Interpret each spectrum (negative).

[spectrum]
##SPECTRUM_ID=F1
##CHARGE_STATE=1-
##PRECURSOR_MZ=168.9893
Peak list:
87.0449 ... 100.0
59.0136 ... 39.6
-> No confident formula. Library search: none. It comes off at 12.1 min. Energy setting: 25.

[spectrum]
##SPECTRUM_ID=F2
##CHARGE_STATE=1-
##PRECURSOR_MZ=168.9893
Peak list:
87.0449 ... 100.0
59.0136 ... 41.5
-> No confident formula. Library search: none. It comes off at 12.1 min. Energy setting: 25.

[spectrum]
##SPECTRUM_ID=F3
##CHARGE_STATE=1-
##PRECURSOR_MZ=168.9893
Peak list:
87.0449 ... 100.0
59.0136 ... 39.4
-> No confident formula. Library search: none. It comes off at 12.1 min. Energy setting: 25.

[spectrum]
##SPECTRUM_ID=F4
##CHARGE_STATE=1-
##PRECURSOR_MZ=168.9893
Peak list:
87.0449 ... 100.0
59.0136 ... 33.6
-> No confident formula. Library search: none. It comes off at 12.0 min. Energy setting: 25.

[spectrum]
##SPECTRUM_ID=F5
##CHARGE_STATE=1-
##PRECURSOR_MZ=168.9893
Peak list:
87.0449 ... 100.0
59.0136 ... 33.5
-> No confident formula. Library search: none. It comes off at 12.1 min. Energy setting: 25.

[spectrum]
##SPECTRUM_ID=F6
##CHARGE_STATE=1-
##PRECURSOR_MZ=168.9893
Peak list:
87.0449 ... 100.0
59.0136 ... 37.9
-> No confident formula. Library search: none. It comes off at 12.1 min. Energy setting: 25.

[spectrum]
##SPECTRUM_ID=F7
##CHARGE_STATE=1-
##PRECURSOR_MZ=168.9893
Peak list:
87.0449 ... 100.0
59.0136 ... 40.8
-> No confident formula. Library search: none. It comes off at 12.0 min. Energy setting: 25.

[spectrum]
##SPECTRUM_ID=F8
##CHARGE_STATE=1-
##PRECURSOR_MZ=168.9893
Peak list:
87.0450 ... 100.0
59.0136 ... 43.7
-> No confident formula. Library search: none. It comes off at 12.0 min. Energy setting: 25.

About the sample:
Organism: Mus musculus
Acquired on: Thermo Scientific Orbitrap Fusion
Study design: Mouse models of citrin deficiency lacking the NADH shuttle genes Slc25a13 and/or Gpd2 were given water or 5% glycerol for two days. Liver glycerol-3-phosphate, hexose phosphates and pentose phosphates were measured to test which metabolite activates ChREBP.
This injection: treatment: 5% glycerol in drinking water; material: liver; method: glycerol-3-phosphate analysis with 13C3-G3P standard; time: 2 days; genotype: wild type
Project: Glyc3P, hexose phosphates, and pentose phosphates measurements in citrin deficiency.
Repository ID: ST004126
